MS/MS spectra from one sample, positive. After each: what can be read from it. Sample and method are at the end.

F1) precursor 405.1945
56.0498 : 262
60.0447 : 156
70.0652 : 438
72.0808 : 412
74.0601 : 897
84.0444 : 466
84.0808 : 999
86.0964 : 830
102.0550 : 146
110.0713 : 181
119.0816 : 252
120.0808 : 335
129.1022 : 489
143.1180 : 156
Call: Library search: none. Formula: undetermined. Small ions: 143.1180 C7H15N2O+, 129.1022 C6H13N2O+, 120.0808 C8H10N+, 119.0816 C4H11N2O2+, 110.0713 C5H8N3+, 102.0550 C4H8NO2+, 86.0964 C5H12N+, 84.0808 C5H10N+, 84.0444 C4H6NO+, 74.0601 C3H8NO+, 72.0808 C4H10N+, 70.0652 C4H8N+, 60.0447 C2H6NO+, 56.0498 C3H6N+. Commonly read as 120.0808 (phenylalanine immonium), 110.0713 (histidine immonium), 86.0964 (leucine or isoleucine immonium), though other structures fit. It comes off at 50 s.

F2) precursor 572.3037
70.0652 : 216 <C4H8N+>
74.0601 : 53 <C3H8NO+>
84.0808 : 999 <C5H10N+>
86.0964 : 50 <C5H12N+>
110.0712 : 63 <C5H8N3+>
116.0707 : 66 <C5H10NO2+>
126.0914 : 892 <C7H12NO+>
129.1022 : 56 <C6H13N2O+>
152.0565 : 91 <C5H6N5O+>
159.0765 : 80 <C6H11N2O3+>
233.1248 : 49 <C8H17N4O4+>
386.2035 : 138 <C16H28N5O6+>
439.2287 : 123 <C19H31N6O6+>
457.2408 : 307 <C19H33N6O7+>
Call: C24H42N7O9+; most likely C24H41N7O9 as [M+H]+. No structure assigned. This ion alone may not settle the call. Confidence 0.83. It comes off at 71 s.

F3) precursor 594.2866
70.0652 : 346 <C4H8N+>
72.0810 : 70 <C4H10N+>
84.0445 : 165 <C4H6NO+>
84.0808 : 165 <C5H10N+>
110.0715 : 76 <C5H8N3+>
165.1000 : 155 <C7H14N2NaO+>
212.0641 : 227 <C6H11N3NaO4+>
336.1659 : 242
380.1879 : 66
382.1674 : 157
407.2024 : 141
453.2072 : 118 <C17H30N6NaO7+>
550.2612 : 156
594.2849 : 999 <precursor>
Call: C24H41N7NaO9+; most likely C24H41N7O9 as [M+Na]+. No structure assigned. Confidence 0.90. It comes off at 76 s.

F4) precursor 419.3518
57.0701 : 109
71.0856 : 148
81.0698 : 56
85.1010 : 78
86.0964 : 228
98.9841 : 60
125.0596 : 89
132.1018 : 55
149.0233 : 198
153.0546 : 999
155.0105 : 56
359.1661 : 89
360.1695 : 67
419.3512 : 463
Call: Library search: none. Formula: undetermined. Small ions: 153.0546 C8H9O3+, 132.1018 C6H14NO2+, 125.0596 C7H9O2+, 86.0964 C5H12N+, 85.1010 C6H13+, 81.0698 C6H9+, 71.0856 C5H11+, 57.0701 C4H9+. Commonly read as 86.0964 (leucine or isoleucine immonium), though other structures fit. It comes off at 227 s.

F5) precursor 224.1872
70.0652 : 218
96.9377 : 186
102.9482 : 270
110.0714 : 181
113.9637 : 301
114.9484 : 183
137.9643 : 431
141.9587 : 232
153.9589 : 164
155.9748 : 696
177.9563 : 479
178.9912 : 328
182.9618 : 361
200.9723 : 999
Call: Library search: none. Formula: undetermined. Small ions: 110.0714 C5H8N3+. Commonly read as 110.0714 (histidine immonium), though other structures fit. It comes off at 300 s.

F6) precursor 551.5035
55.0545 : 158 <C4H7+>
57.0701 : 687 <C4H9+>
67.0545 : 132 <C5H7+>
69.0701 : 160 <C5H9+>
71.0856 : 457 <C5H11+>
81.0697 : 215 <C6H9+>
83.0854 : 88 <C6H11+>
85.1012 : 168 <C6H13+>
95.0858 : 375 <C7H11+>
97.1007 : 58 <C7H13+>
109.1009 : 144 <C8H13+>
239.2375 : 62 <C16H31O+>
495.2656 : 225
551.5026 : 999 <precursor>
Call: Best ion formula, uncertain: C35H67O4+. It comes off at 326 s.

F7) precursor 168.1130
56.0498 : 71 <C3H6N+>
59.0606 : 156 <C2H7N2+>
70.0652 : 79 <C4H8N+ (loss of C4H6N2O)>
81.0447 : 65 <C4H5N2+ (loss of C4H9NO)>
83.0604 : 117 <C4H7N2+ (loss of C4H7NO)>
84.0443 : 56 <C4H6NO+ (loss of C4H8N2)>
92.0495 : 679 <C6H6N+ (loss of C2H8N2O)>
93.0573 : 999 <C6H7N+•>
98.0713 : 171 <C4H8N3+ (loss of C4H6O)>
111.0916 : 59 <C6H11N2+ (loss of C2H3NO)>
124.0869 : 161 <C6H10N3+ (loss of C2H4O)>
124.1119 : 54
128.9508 : 113
153.0700 : 68
Call: [M+NH4]+ of C8H10N2O; best candidate, uncertain: APH, CC(=O)NNc1ccccc1. Confidence 0.51. It comes off at 335 s.
Ranked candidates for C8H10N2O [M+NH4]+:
  0.51 APH, CC(=O)NNc1ccccc1
  0.03 N-anilino-N-methylformamide, CN(C=O)Nc1ccccc1
  0.46 not listed

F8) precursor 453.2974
57.0339 : 77 <C3H5O+>
57.0702 : 235 <C4H9+>
67.0545 : 67 <C5H7+>
69.0700 : 46 <C5H9+>
70.0653 : 53
71.0856 : 135 <C5H11+>
75.0441 : 45 <C3H7O2+>
81.0700 : 42 <C6H9+>
83.0857 : 43 <C6H11+>
85.1012 : 89 <C6H13+>
95.0855 : 90 <C7H11+>
112.9998 : 831 <CH6O4P+>
169.0261 : 999 <C4H10O5P+>
341.3047 : 434 <C21H41O3+>
Call: Tentatively CCCCCCCCCCCCCCCCCC(=O)OCC(O)COP(=O)(O)OC or a related isomer (C22H45O7P, [M+H]+). Likely class: Glycerophospholipids. Confidence 0.53. It comes off at 347 s.
Ranked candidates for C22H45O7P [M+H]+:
  0.38 CCCCCCCCCCCCCCCCCC(=O)OCC(O)COP(=O)(O)OC
  0.03 CCCCCCCCCCCCCCCCCC(=O)OC(CO)COP(=O)(O)OC (in silico)
  0.59 not listed

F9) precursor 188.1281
72.0809 : 404 <C4H10N+>
82.0653 : 335 <C5H8N+>
84.0444 : 520 <C4H6NO+>
86.0961 : 364 <C5H12N+>
102.0549 : 438 <C4H8NO2+ (loss of C5H10O)>
116.9516 : 311
117.9516 : 376
118.0653 : 666 <C8H8N+ (loss of CH10O3)>
118.9673 : 367
119.9674 : 503
142.0861 : 410 <C7H12NO2+ (loss of C2H6O)>
142.1225 : 728 <C8H16NO+ (loss of CH2O2)>
146.0600 : 999
170.0605 : 324
Call: The ion is C9H18NO3+. Confidence 0.99. It comes off at 350 s.
Ranked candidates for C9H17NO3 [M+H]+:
  0.11 CC(O)C(NC1CCCC1)C(=O)O
  0.89 not listed

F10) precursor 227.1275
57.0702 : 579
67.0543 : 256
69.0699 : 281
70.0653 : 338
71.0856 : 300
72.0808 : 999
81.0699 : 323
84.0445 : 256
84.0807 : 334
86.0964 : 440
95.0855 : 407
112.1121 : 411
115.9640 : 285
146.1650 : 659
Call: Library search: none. Formula: undetermined. Mass differences fit C5H8O4 to 95.0855, C6H10O4 to 81.0699. Small ions: 146.1650 C7H20N3+, 95.0855 C7H11+, 86.0964 C5H12N+, 84.0807 C5H10N+, 81.0699 C6H9+, 72.0808 C4H10N+, 71.0856 C5H11+, 70.0653 C4H8N+, 69.0699 C5H9+, 67.0543 C5H7+, 57.0702 C4H9+. Commonly read as 86.0964 (leucine or isoleucine immonium), 84.0807 (lysine or pipecolate immonium), 70.0653 (proline immonium), though other structures fit. It comes off at 351 s.

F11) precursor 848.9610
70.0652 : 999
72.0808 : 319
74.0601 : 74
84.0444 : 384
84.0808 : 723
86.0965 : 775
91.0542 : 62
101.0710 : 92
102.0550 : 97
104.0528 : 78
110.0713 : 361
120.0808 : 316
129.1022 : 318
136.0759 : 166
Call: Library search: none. Formula: undetermined. Small ions: 136.0759 C8H10NO+, 129.1022 C6H13N2O+, 120.0808 C8H10N+, 110.0713 C5H8N3+, 102.0550 C4H8NO2+, 101.0710 C4H9N2O+, 91.0542 C7H7+, 86.0965 C5H12N+, 84.0808 C5H10N+, 84.0444 C4H6NO+, 74.0601 C3H8NO+, 72.0808 C4H10N+, 70.0652 C4H8N+. Commonly read as 136.0759 (tyrosine immonium), 120.0808 (phenylalanine immonium), 110.0713 (histidine immonium), though other structures fit. It comes off at 360 s.

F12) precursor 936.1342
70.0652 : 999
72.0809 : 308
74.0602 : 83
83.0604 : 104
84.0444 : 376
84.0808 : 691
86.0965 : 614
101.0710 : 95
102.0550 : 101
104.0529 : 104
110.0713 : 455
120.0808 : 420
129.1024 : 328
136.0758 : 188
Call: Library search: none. Formula: undetermined. Small ions: 136.0758 C8H10NO+, 129.1024 C6H13N2O+, 120.0808 C8H10N+, 110.0713 C5H8N3+, 102.0550 C4H8NO2+, 101.0710 C4H9N2O+, 86.0965 C5H12N+, 84.0808 C5H10N+, 84.0444 C4H6NO+, 83.0604 C4H7N2+, 74.0602 C3H8NO+, 72.0809 C4H10N+, 70.0652 C4H8N+. Commonly read as 136.0758 (tyrosine immonium), 120.0808 (phenylalanine immonium), 110.0713 (histidine immonium), though other structures fit. It comes off at 361 s.

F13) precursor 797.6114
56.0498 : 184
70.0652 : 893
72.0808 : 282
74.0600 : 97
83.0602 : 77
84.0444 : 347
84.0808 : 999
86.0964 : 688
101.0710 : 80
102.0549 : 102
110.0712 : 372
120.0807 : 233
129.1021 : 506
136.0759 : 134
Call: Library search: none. Formula: undetermined. Small ions: 136.0759 C8H10NO+, 129.1021 C6H13N2O+, 120.0807 C8H10N+, 110.0712 C5H8N3+, 102.0549 C4H8NO2+, 101.0710 C4H9N2O+, 86.0964 C5H12N+, 84.0808 C5H10N+, 84.0444 C4H6NO+, 83.0602 C4H7N2+, 74.0600 C3H8NO+, 72.0808 C4H10N+, 70.0652 C4H8N+, 56.0498 C3H6N+. Commonly read as 120.0807 (phenylalanine immonium), 110.0712 (histidine immonium), 86.0964 (leucine or isoleucine immonium), though other structures fit. It comes off at 368 s.

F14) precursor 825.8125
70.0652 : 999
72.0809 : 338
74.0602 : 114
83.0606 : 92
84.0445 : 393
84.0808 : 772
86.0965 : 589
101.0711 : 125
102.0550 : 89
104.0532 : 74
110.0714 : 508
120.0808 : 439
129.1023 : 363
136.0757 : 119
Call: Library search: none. Formula: undetermined. Small ions: 136.0757 C8H10NO+, 129.1023 C6H13N2O+, 120.0808 C8H10N+, 110.0714 C5H8N3+, 102.0550 C4H8NO2+, 101.0711 C4H9N2O+, 86.0965 C5H12N+, 84.0808 C5H10N+, 84.0445 C4H6NO+, 83.0606 C4H7N2+, 74.0602 C3H8NO+, 72.0809 C4H10N+, 70.0652 C4H8N+. Commonly read as 120.0808 (phenylalanine immonium), 110.0714 (histidine immonium), 86.0965 (leucine or isoleucine immonium), though other structures fit. It comes off at 372 s.

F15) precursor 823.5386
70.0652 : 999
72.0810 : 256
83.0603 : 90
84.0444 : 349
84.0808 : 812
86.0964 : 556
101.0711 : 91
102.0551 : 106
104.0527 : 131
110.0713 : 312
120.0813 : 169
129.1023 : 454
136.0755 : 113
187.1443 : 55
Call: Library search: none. Formula: undetermined. Small ions: 136.0755 C8H10NO+, 129.1023 C6H13N2O+, 120.0813 C8H10N+, 110.0713 C5H8N3+, 102.0551 C4H8NO2+, 101.0711 C4H9N2O+, 86.0964 C5H12N+, 84.0808 C5H10N+, 84.0444 C4H6NO+, 83.0603 C4H7N2+, 72.0810 C4H10N+, 70.0652 C4H8N+. Commonly read as 120.0813 (phenylalanine immonium), 110.0713 (histidine immonium), 86.0964 (leucine or isoleucine immonium), though other structures fit. It comes off at 377 s.

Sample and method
Source: Mus musculus
Instrument: Q Exactive
Study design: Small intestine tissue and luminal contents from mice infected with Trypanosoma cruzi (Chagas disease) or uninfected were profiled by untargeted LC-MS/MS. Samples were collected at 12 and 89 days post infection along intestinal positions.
Material: small intestine tissue
Distance from anus: 15 cm
Health: Chagas disease
Setting: ileum
Treatment: Trypanosoma cruzi infection
Time: 89 days post infection
Method: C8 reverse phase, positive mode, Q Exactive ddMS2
Data set: Mice GIMap Small-Intestine Positive
Repository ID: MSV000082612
